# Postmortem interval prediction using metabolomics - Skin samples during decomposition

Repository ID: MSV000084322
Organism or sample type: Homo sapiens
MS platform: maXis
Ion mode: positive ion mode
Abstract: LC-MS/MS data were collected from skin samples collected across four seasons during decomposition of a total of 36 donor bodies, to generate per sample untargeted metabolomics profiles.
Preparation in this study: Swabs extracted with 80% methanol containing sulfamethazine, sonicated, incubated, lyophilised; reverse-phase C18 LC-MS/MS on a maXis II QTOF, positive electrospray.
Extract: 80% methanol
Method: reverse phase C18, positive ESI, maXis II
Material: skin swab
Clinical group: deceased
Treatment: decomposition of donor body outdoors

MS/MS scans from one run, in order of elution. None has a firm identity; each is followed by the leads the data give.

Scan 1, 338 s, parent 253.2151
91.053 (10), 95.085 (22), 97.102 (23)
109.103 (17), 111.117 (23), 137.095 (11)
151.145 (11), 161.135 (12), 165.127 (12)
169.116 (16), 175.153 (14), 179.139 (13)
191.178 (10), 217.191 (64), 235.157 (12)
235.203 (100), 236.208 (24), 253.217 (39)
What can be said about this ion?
Composition C16H29O2+; not identified further. This scan alone may not settle the call.

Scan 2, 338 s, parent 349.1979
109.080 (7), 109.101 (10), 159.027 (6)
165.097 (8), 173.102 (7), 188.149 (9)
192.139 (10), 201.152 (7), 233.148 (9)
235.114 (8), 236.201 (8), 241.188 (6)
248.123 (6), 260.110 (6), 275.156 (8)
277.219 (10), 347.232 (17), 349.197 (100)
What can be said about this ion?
Best ion formula, uncertain: C18H30NaO5+. Another ion of the same compound would help confirm this.

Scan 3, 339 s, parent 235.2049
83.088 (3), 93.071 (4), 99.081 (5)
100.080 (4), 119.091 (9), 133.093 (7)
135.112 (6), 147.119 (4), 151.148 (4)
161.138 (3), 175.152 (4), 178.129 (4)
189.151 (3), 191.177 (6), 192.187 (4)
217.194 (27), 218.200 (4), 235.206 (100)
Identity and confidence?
Composition C16H27O+; not identified further.

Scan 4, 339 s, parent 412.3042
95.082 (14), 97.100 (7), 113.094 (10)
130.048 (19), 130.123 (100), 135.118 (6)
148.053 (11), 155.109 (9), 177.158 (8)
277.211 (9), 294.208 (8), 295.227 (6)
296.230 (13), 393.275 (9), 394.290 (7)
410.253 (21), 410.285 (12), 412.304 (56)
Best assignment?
Ion C23H42NO5+, likely [M+H]+ of C23H41NO5; structure open. Likely class: Carboxylic acids and derivatives. This scan alone may not settle the call. (p = 0.91).
Fragment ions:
- 97.100 C7H13+
- 130.123 C7H16NO+
- 135.118 C10H15+
- 294.208 C17H28NO3+
- 295.227 C18H31O3+
- 412.304 C23H42NO5+ precursor

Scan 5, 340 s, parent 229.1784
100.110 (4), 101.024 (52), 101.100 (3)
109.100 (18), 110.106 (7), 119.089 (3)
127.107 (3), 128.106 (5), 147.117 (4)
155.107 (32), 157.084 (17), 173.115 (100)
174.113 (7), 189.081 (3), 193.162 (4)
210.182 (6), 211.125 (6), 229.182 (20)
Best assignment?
Best ion formula, uncertain: C13H25O3+. This scan alone may not settle the call. (p = 0.77).
Fragment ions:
- 101.024 C4H5O3+
- 109.100 C8H13+
- 155.107 C9H15O2+ (C4H10O lost)
- 157.084 C8H13O3+ (C5H12 lost)
- 229.182 C13H25O3+ precursor

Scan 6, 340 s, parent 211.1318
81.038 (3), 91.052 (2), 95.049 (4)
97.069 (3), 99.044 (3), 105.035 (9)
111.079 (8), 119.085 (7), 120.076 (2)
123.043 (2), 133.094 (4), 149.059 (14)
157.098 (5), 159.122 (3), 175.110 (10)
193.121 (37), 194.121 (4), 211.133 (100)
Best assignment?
Best ion formula, uncertain: C12H19O3+. (p = 0.87).
Fragment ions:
- 95.049 C6H7O+
- 99.044 C5H7O2+
- 105.035 C7H5O+
- 111.079 C7H11O+
- 119.085 C9H11+ (C3H8O3 lost)
- 123.043 C7H7O2+ (C5H12O lost)
- 149.059 C9H9O2+ (C3H10O lost)
- 193.121 C12H17O2+ (H2O lost)
- 211.133 C12H19O3+ precursor

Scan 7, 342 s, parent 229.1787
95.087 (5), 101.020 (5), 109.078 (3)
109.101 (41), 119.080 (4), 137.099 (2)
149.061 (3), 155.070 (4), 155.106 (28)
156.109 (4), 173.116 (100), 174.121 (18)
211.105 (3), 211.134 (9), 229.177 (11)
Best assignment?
Ion C13H25O3+, likely [M+H]+ of C13H24O3; structure open. This scan alone may not settle the call. (p = 0.90).
Fragment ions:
- 95.087 C7H11+
- 109.101 C8H13+
- 155.106 C9H15O2+ (C4H10O lost)
- 173.116 C9H17O3+ (C4H8 lost)

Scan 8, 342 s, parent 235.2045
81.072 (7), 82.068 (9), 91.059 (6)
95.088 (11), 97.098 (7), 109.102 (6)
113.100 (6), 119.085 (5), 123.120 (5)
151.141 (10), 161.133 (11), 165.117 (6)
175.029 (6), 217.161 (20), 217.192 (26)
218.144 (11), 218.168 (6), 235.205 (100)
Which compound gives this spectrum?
Best ion formula, uncertain: C16H27O+.

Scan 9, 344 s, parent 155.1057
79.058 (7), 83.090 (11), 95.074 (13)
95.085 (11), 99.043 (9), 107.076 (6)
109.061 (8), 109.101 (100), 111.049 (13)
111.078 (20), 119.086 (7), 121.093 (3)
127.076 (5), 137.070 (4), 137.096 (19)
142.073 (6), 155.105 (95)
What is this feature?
Ion C9H15O2+, likely [M+H]+ of C9H14O2; structure open. This scan alone may not settle the call. (p = 0.91).
Fragment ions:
- 95.085 C7H11+ (C2H4O2 lost)
- 99.043 C5H7O2+ (C4H8 lost)
- 109.101 C8H13+ (CH2O2 lost)
- 119.086 C9H11+ (2 H2O lost)
- 127.076 C7H11O2+ (C2H4 lost)
- 137.096 C9H13O+ (H2O lost)
- 155.105 C9H15O2+ precursor
Ranked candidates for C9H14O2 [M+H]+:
- 39% 2-nonen-4-olide, CCCCCC1C=CC(=O)O1
- 5% 2-butan-2-yl-2,3-dihydropyran-6-one, CCC(C)C1CC=CC(=O)O1
- 3% 2-butyl-3-methyl-2H-furan-5-one, CCCCC1OC(=O)C=C1C
- 53% not listed

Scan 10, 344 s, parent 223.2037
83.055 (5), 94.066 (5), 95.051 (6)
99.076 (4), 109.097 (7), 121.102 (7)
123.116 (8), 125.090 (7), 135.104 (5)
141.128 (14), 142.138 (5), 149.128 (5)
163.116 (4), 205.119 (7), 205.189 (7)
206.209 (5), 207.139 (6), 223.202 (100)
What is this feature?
Unknown.

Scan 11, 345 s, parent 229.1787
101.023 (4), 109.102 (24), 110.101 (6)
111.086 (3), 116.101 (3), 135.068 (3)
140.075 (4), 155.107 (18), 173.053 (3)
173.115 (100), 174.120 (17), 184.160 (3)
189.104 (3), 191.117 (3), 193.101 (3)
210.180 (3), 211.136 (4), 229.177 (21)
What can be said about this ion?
Best ion formula, uncertain: C13H25O3+. This scan alone may not settle the call. Much of the strong signal is not assigned to this ion.

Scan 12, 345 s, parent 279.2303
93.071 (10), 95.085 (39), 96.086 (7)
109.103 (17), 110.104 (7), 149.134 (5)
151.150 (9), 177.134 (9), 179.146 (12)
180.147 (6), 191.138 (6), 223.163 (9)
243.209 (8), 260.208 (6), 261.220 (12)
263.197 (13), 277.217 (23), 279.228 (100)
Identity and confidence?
Tentative formulas, best first: C18H31O2+ (52% of fragment height). If C18H31O2+: main product ions: 261.220 C18H29O+, 243.209 C18H27+, 151.150 C11H19+, 149.134 C11H17+, 109.103 C8H13+, 95.085 C7H11+, 93.071 C7H9+. Losses from the precursor: H2O to 261.220, 2 H2O to 243.209.

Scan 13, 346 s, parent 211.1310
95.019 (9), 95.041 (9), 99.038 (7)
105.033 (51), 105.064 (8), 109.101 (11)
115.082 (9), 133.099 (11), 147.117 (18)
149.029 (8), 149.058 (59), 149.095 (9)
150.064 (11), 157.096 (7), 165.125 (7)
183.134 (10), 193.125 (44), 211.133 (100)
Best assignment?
Composition C12H19O3+; not identified further. This scan alone may not settle the call.

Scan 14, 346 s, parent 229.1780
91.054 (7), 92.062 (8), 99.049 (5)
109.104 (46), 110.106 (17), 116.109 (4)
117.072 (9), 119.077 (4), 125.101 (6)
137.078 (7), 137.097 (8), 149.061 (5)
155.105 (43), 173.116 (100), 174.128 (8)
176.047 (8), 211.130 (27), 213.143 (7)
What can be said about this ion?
Best ion formula, uncertain: C13H25O3+. Much of the strong signal is not assigned to this ion.

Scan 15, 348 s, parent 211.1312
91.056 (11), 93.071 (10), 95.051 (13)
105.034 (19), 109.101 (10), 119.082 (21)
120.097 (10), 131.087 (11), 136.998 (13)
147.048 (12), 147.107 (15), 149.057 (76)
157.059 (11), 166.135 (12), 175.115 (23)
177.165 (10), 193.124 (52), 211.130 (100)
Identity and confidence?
Best ion formula, uncertain: C12H19O3+. This scan alone may not settle the call.

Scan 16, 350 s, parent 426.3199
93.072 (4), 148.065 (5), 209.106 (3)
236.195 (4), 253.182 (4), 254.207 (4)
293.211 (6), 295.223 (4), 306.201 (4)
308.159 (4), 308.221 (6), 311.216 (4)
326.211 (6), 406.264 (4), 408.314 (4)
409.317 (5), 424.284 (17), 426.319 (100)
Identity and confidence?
No confident match or formula.

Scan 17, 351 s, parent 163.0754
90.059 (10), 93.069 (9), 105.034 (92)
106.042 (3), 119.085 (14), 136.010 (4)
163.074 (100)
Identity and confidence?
Ion C10H11O2+, likely [M+H]+ of C10H10O2; structure open. (p = 0.83).
Fragment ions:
- 93.069 C7H9+ (C3H2O2 lost)
- 105.034 C7H5O+ (C3H6O lost)
- 119.085 C9H11+ (CO2 lost)
- 163.074 C10H11O2+ precursor
Ranked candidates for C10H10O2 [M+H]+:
- 22% 1-(7-methoxycyclohepta-1,3,4,6-tetraen-1-yl)ethanone, COC1=CC=C=CC=C1C(C)=O
- 17% Allyl benzoate, C=CCOC(=O)c1ccccc1
- 16% Benzoylacetone, CC(=O)CC(=O)c1ccccc1
- 45% not listed

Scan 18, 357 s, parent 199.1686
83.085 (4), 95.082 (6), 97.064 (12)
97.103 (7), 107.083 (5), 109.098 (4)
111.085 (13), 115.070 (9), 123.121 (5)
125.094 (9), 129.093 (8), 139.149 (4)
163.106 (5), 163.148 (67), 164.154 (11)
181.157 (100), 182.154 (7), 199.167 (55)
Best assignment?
Tentative formulas, best first: C12H23O2+ (48% of fragment height). If right, neutral C12H22O2, [M+H]+. If C12H23O2+: fragment formulas: 181.157 C12H21O+, 163.148 C12H19+, 139.149 C10H19+, 97.103 C7H13+, 97.064 C6H9O+, 83.085 C6H11+. Losses from the precursor: H2O to 181.157, 2 H2O to 163.148.

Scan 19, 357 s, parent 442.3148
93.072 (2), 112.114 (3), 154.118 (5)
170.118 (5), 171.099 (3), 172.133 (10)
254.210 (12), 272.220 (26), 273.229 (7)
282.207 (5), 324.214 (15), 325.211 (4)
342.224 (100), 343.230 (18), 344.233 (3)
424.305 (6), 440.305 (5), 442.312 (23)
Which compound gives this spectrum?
Tentative formulas, best first: C24H44NO6+ (82% of fragment height). If right, neutral C24H43NO6, [M+H]+. If C24H44NO6+: assigned ions: 424.305 C24H42NO5+, 342.224 C18H32NO5+, 324.214 C18H30NO4+, 282.207 C16H28NO3+, 272.220 C15H30NO3+, 254.210 C15H28NO2+, 172.133 C9H18NO2+, 170.118 C9H16NO2+.

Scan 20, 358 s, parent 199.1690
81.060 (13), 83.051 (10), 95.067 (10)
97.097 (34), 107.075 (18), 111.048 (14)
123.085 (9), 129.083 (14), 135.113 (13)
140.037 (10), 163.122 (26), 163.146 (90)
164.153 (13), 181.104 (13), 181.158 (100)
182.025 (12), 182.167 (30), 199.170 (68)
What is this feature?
Tentatively 5-Dodecanolide, CCCCCCCC1CCCC(=O)O1 or a related isomer (C12H22O2, [M+H]+).

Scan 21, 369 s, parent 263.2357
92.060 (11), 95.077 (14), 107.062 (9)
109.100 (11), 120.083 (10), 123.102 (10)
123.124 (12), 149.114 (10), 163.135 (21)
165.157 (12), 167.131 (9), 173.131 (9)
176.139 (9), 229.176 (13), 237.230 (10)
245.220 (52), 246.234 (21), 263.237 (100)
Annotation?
Composition C18H31O+; not identified further. This scan alone may not settle the call.

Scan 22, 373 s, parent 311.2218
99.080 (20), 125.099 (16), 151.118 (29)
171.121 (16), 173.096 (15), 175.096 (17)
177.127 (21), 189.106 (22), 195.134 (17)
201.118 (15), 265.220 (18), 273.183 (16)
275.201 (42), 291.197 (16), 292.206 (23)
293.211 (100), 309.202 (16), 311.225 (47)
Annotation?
Best ion formula, uncertain: C18H31O4+.

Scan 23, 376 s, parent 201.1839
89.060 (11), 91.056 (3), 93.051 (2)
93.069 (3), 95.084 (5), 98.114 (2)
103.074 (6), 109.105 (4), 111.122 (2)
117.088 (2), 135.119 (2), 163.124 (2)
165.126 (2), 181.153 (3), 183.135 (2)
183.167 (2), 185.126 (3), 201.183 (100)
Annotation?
Ion C12H25O2+, likely [M+H]+ of C12H24O2; structure open.

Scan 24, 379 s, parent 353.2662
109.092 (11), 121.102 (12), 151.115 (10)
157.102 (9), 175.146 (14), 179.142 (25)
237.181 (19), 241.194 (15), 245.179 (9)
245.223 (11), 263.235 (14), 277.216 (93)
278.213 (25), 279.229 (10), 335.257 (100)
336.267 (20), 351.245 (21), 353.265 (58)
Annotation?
Best ion formula, uncertain: C21H37O4+. (p = 0.70).
Fragment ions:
- 121.102 C9H13+
- 157.102 C12H13+
- 175.146 C13H19+
- 179.142 C12H19O+
- 241.194 C18H25+
- 263.235 C18H31O+ (C3H6O3 lost)
- 277.216 C18H29O2+ (C3H8O2 lost)
- 279.229 C18H31O2+ (C3H6O2 lost)
- 335.257 C21H35O3+ (H2O lost)
- 353.265 C21H37O4+ precursor

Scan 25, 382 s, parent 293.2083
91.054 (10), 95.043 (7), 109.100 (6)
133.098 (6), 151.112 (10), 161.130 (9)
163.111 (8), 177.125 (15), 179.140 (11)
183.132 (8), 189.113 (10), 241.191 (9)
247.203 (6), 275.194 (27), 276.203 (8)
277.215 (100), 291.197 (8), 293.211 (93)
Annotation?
Best ion formula, uncertain: C18H29O3+. This scan alone may not settle the call.
